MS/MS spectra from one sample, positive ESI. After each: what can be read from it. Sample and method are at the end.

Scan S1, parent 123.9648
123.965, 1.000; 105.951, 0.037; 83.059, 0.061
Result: Likely inorganic or metal-containing ion. This scan alone may not settle the call. Confidence 0.72. RT 585 s.

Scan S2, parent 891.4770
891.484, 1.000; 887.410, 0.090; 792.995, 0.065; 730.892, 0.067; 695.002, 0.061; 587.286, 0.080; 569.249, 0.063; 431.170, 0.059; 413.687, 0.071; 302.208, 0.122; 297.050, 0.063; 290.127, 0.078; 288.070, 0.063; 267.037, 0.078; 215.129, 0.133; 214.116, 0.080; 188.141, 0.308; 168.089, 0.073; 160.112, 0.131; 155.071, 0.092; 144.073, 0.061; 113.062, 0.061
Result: Small ions: 160.112 C11H14N+, 155.071 C8H11O3+. RT 247 s.

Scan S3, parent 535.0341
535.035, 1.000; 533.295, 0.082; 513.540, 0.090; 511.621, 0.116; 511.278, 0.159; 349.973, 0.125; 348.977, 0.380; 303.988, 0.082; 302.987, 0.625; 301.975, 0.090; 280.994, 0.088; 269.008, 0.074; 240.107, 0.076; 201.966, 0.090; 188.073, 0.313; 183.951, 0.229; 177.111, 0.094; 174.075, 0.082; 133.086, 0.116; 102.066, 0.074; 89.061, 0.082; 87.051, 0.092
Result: Small ions: 133.086 C6H13O3+, 102.066 C3H8N3O+. Possible markers: 133.086 (polyethylene glycol unit). RT 227 s.

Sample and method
Sample origin: Homo sapiens
Instrument: maXis impact HD
Method: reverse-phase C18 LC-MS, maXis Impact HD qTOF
Extract: 90% ethanol-water
Material: stool (fecal swab)
Study: American Gut Phase 1 - Metabolomics
Repository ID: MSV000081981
